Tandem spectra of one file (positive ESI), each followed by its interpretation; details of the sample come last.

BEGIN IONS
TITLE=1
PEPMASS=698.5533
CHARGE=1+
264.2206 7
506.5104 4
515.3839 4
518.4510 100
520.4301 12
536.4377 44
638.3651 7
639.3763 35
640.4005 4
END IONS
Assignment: Ion formula C40H76NO8+; adduct and structure open. This scan alone may not settle the call. tR 13.6 min.

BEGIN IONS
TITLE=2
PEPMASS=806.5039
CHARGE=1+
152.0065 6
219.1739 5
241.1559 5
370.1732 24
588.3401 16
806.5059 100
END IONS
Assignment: Tentatively CC(C)Cc1cc(Cn2c(=O)n(Cc3cc(CC(C)C)c(O)c(C(C)(C)C)c3)c(=O)n(Cc3cc(CC(C)C)c(O)c(C(C)(C)C)c3)c2=O)cc(C(C)(C)C)c1O or a related isomer (C48H69N3O6, [M+Na]+). tR 14.0 min.
Possible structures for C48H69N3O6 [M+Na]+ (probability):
- Irganox 3114, CC(C)(C)c1cc(Cn2c(=O)n(Cc3cc(C(C)(C)C)c(O)c(C(C)(C)C)c3)c(=O)n(Cc3cc(C(C)(C)C)c(O)c(C(C)(C)C)c3)c2=O)cc(C(C)(C)C)c1O 0.30
- CC(C)Cc1cc(Cn2c(=O)n(Cc3cc(CC(C)C)c(O)c(C(C)(C)C)c3)c(=O)n(Cc3cc(CC(C)C)c(O)c(C(C)(C)C)c3)c2=O)cc(C(C)(C)C)c1O 0.03
- none of these 0.67
Fragment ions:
- 806.5059: C48H69N3NaO6+ (precursor)
- 370.1732: C18H25N3NaO4+
- 241.1559: C15H22NaO+
- 219.1739: C15H23O+
- 152.0065: C3H3N3NaO3+

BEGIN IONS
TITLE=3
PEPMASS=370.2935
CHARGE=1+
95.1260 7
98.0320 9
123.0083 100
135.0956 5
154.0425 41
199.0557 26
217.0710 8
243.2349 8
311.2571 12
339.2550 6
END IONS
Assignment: Best ion formula, uncertain: C21H40NO4+. This scan alone may not settle the call. tR 14.3 min.
Fragment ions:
- 311.2571: C19H35O3+ loss of C2H5NO

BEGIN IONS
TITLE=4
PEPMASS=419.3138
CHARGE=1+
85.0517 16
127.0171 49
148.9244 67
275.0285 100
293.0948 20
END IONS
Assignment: Best ion formula, uncertain: C26H43O4+. This scan alone may not settle the call. Some main peaks are unassigned, so the spectrum may be mixed. tR 14.3 min.

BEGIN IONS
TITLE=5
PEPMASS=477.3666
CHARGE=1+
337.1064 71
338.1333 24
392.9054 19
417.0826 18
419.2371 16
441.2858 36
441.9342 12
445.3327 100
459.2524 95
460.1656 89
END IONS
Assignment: Best ion formula, uncertain: C28H49N2O4+. This scan alone may not settle the call. Some main peaks are unassigned, so the spectrum may be mixed. tR 14.3 min.

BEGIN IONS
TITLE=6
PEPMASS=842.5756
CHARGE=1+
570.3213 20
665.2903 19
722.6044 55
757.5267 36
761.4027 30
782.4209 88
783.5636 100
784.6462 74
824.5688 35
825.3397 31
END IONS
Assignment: Best ion formula, uncertain: C50H76N5O6+. This ion alone may not settle the call. tR 14.4 min.

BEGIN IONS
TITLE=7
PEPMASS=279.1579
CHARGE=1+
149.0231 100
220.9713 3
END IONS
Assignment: Likely formula C16H22O4 ([M+H]+, ion C16H23O4+). tR 14.4 min.
Possible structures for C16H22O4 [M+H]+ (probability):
- Dibutyl phthalate, CCCCOC(=O)c1ccccc1C(=O)OCCCC 0.29
- Diisobutyl phthalate, CC(C)COC(=O)c1ccccc1C(=O)OCC(C)C 0.07
- Octyl hydrogen phthalate, CCCCCCCCOC(=O)c1ccccc1C(=O)O 0.06
- none of these 0.58
Fragment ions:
- 149.0231: C8H5O3+

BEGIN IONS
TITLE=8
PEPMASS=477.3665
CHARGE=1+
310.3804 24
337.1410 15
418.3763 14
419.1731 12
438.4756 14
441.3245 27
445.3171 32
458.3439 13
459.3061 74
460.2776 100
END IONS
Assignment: Best ion formula, uncertain: C28H49N2O4+. This scan alone may not settle the call. Some main peaks are unassigned, so the spectrum may be mixed. tR 14.7 min.

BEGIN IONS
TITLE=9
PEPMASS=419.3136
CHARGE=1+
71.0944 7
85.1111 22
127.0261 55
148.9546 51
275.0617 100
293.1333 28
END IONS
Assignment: Best ion formula, uncertain: C26H43O4+. This scan alone may not settle the call. Some main peaks are unassigned, so the spectrum may be mixed. tR 14.8 min.

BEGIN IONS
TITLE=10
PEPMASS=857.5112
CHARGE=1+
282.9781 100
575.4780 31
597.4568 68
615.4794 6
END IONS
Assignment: Likely formula C43H79O13P ([M+Na]+, ion C43H79NaO13P+). This scan alone may not settle the call. tR 14.9 min.

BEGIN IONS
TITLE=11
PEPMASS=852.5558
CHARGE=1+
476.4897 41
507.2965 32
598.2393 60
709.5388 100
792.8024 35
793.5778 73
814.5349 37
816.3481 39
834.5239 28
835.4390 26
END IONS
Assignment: Best ion formula, uncertain: C43H83NO13P+. tR 15.0 min.

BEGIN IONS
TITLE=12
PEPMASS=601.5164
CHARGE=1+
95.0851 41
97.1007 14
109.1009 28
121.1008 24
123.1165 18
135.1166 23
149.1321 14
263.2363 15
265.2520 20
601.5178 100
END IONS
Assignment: Likely formula C39H70O5 ([M+H-H2O]+, ion C39H69O4+). tR 15.2 min.
Fragment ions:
- 601.5178: C39H69O4+ (precursor)
- 265.2520: C18H33O+
- 263.2363: C18H31O+
- 149.1321: C11H17+
- 135.1166: C10H15+
- 123.1165: C9H15+
- 121.1008: C9H13+
- 109.1009: C8H13+
- 97.1007: C7H13+
- 95.0851: C7H11+

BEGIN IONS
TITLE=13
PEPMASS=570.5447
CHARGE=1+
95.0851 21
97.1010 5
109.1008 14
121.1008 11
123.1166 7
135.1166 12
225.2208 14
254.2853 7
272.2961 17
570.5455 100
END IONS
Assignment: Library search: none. No confident formula. Fragments with one fitting formula: 135.1166 C10H15+, 123.1166 C9H15+, 121.1008 C9H13+, 109.1008 C8H13+, 97.1010 C7H13+, 95.0851 C7H11+. tR 15.2 min.

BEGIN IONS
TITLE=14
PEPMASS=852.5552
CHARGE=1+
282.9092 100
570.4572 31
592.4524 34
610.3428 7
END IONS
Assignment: Best ion formula, uncertain: C43H83NO13P+. This ion alone may not settle the call. Some main peaks are unassigned, so the spectrum may be mixed. tR 15.4 min.

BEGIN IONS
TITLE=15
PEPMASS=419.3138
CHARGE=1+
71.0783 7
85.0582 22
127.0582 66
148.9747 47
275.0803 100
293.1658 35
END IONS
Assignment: Ion formula C26H43O4+; adduct and structure open. This scan alone may not settle the call. Some main peaks are unassigned, so the spectrum may be mixed. tR 15.4 min.

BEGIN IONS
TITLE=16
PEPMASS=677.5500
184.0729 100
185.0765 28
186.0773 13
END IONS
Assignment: Likely inorganic or metal-containing ion. This scan alone may not settle the call. tR 15.6 min.

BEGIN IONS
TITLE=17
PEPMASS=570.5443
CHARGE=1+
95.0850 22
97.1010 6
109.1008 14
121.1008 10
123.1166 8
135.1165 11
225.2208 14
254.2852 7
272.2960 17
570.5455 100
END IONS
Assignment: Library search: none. No confident formula. Fragments with one fitting formula: 135.1165 C10H15+, 123.1166 C9H15+, 121.1008 C9H13+, 109.1008 C8H13+, 97.1010 C7H13+, 95.0850 C7H11+. tR 15.7 min.

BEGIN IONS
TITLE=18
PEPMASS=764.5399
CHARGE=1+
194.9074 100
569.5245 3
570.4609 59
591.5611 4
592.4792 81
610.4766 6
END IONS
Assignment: Best ion formula, uncertain: C40H79NO10P+. tR 15.9 min.

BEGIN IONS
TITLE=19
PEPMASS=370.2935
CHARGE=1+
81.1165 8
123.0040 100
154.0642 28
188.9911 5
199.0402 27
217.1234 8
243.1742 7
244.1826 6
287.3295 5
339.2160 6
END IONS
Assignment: Best ion formula, uncertain: C21H40NO4+. This scan alone may not settle the call. tR 15.9 min.

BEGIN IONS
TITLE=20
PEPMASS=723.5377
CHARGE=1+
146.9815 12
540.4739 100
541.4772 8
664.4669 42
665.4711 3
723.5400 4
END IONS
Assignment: A weak lead: SM 34:2;O2, C39H77N2O6P, [M+Na]+. tR 16.0 min.
Fragment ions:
- 723.5400: C39H77N2NaO6P+ (precursor)
- 664.4669: C36H68NNaO6P+ loss of C3H9N
- 146.9815: C2H5NaO4P+

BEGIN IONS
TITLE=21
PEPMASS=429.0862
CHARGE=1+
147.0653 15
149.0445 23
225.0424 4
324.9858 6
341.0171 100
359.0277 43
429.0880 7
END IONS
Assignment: Likely siloxane background ion. tR 16.1 min.

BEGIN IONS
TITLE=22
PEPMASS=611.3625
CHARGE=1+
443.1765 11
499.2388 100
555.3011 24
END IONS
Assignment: Best ion formula, uncertain: C40H52O3P+. Class: Benzene and substituted derivatives. tR 16.2 min.
Possible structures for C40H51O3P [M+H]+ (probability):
- CC(C)(C)c1ccc(OP(Oc2ccc(-c3ccccc3)cc2)Oc2ccc(C(C)(C)C)cc2C(C)(C)C)c(C(C)(C)C)c1 (in silico) 0.10
- none of these 0.90
Fragment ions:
- 555.3011: C36H44O3P+ loss of C4H8
- 499.2388: C32H36O3P+
- 443.1765: C28H28O3P+

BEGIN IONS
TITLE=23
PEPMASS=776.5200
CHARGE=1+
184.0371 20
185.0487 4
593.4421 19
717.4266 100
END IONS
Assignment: Ion formula C42H76NNaO8P+; adduct and structure open. This scan alone may not settle the call. Some main peaks are unassigned, so the spectrum may be mixed. tR 16.3 min.

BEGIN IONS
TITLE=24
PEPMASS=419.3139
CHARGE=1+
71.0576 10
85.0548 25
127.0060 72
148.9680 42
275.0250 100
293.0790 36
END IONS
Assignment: Ion formula C26H43O4+; adduct and structure open. This scan alone may not settle the call. Some main peaks are unassigned, so the spectrum may be mixed. tR 16.3 min.

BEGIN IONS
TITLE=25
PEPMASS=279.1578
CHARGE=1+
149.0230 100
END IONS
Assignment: Tentatively Dibutyl phthalate, CCCCOC(=O)c1ccccc1C(=O)OCCCC or a related isomer (C16H22O4, [M+H]+). Class: Benzene and substituted derivatives. tR 16.3 min.
Possible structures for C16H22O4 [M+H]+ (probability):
- Dibutyl phthalate, CCCCOC(=O)c1ccccc1C(=O)OCCCC 0.52
- Diisobutyl phthalate, CC(C)COC(=O)c1ccccc1C(=O)OCC(C)C 0.07
- MEHP, CCCCC(CC)COC(=O)c1ccccc1C(=O)O 0.05
- none of these 0.36
Fragment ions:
- 149.0230: C8H5O3+

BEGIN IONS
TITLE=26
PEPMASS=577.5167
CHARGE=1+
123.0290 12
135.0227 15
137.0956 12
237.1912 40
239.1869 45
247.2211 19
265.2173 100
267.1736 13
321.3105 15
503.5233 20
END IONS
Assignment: Ion formula C37H69O4+; adduct and structure open. This scan alone may not settle the call. tR 16.6 min.

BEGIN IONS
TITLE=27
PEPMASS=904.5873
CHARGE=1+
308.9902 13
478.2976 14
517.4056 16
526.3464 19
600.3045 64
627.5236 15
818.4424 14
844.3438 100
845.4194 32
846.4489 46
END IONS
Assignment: Best ion formula, uncertain: C47H87NO13P+. tR 16.7 min.

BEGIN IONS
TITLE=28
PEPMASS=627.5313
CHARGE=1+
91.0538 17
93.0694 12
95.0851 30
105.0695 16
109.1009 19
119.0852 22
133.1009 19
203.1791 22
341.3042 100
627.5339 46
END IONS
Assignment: Best ion formula, uncertain: C41H71O4+. tR 16.8 min.
Fragment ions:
- 627.5339: C41H71O4+ (precursor)
- 341.3042: C21H41O3+
- 203.1791: C15H23+
- 133.1009: C10H13+
- 119.0852: C9H11+
- 109.1009: C8H13+
- 105.0695: C8H9+
- 95.0851: C7H11+
- 93.0694: C7H9+
- 91.0538: C7H7+

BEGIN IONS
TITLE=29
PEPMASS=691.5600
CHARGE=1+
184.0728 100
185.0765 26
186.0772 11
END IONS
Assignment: Likely inorganic or metal-containing ion. This scan alone may not settle the call. tR 16.8 min.

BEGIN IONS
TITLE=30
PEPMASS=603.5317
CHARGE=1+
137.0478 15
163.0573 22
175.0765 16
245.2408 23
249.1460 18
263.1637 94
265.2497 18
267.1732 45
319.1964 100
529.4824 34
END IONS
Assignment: Ion formula C39H71O4+; adduct and structure open. This scan alone may not settle the call. tR 16.9 min.

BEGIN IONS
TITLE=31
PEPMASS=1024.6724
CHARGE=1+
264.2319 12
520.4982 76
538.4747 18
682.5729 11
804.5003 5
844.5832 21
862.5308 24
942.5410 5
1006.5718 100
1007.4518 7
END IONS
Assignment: Best ion formula, uncertain: C52H98NO18+. Some main peaks are unassigned, so the spectrum may be mixed. tR 17.4 min.

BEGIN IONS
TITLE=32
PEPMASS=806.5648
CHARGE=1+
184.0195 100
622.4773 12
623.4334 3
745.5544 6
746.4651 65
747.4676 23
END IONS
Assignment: Best ion formula, uncertain: C46H81NO8P+. This scan alone may not settle the call. Some main peaks are unassigned, so the spectrum may be mixed. tR 17.5 min.

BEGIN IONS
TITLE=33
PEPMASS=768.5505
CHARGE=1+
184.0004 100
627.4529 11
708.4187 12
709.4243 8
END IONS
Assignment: Best ion formula, uncertain: C43H79NO8P+. tR 17.5 min.
Fragment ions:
- 184.0004: C3H7NO6P+

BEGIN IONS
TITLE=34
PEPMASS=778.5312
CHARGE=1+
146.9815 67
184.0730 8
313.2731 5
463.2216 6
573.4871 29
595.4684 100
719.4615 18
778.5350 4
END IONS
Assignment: Best ion formula, uncertain: C42H78NNaO8P+. tR 17.6 min.
Fragment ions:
- 778.5350: C42H78NNaO8P+ (precursor)
- 719.4615: C39H69NaO8P+ loss of C3H9N
- 573.4871: C37H65O4+
- 463.2216: C23H37NaO6P+
- 313.2731: C19H37O3+
- 146.9815: C2H5NaO4P+

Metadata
Source: Homo sapiens
MS platform: LTQ Velos ETD
Study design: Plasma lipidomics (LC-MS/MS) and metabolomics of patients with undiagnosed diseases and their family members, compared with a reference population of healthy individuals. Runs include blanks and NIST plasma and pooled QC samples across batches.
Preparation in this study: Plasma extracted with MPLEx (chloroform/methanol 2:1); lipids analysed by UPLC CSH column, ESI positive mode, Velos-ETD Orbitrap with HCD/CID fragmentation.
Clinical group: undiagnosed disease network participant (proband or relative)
Material: blood plasma
Method: LC-MS/MS lipidomics, positive mode
Study: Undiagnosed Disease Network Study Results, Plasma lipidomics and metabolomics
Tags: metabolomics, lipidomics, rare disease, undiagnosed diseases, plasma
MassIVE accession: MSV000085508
